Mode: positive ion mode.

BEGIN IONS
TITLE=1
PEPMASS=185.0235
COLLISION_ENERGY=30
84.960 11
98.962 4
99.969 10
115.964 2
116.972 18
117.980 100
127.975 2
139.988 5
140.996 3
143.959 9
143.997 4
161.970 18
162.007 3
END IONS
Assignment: Reads as inorganic or metal-containing ion. (p = 0.80) The spectrum may be mixed. RT 22.2 min.

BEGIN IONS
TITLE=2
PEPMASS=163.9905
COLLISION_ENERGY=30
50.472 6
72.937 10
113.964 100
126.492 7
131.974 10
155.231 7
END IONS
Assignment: Reads as inorganic or metal-containing ion. (p = 0.80). RT 22.2 min.

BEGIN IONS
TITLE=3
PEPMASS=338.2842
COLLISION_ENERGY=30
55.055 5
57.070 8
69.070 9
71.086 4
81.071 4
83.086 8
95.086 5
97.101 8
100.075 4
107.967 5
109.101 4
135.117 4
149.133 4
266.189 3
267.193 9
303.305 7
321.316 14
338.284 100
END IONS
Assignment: By mass alone: 149.133 C11H17+, 135.117 C10H15+, 109.101 C8H13+, 100.075 C5H10NO+, 97.101 C7H13+, 95.086 C7H11+, 83.086 C6H11+, 71.086 C5H11+, 69.070 C5H9+, 57.070 C4H9+, 55.055 C4H7+. The spectrum may be mixed. RT 22.2 min.

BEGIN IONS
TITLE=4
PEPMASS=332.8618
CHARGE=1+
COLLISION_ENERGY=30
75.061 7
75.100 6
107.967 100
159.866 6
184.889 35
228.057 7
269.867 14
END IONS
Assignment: Reads as inorganic or metal-containing ion. (p = 0.80). RT 22.2 min.

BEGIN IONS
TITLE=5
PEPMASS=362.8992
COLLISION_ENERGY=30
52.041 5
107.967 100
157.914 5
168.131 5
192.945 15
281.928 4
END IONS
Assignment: Likely salt cluster ion: N4O12Na5+. (p = 0.96). RT 22.2 min.

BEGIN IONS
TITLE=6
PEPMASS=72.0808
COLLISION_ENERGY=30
55.018 3
55.055 5 C4H7+
72.081 100 precursor
END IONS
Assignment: The ion is C4H10N+. (p = 1.00). RT 22.2 min.

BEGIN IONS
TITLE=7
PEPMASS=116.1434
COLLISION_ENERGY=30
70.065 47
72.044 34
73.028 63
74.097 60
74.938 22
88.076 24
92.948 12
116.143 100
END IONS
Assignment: Tentative composition C7H18N+. The spectrum may be mixed. RT 22.2 min.

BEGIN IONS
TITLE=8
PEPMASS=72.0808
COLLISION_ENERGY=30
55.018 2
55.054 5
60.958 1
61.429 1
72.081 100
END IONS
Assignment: The ion is C4H10N+. RT 22.1 min.

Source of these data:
Instrument: Thermo Q Exactive Orbitrap
Sample metadata: run type: pooled QC; chromatography: Reversed phase; Thermo Hypersil GOLD aQ (100 x 2.1mm,1.9um); material: Feces
Dataset: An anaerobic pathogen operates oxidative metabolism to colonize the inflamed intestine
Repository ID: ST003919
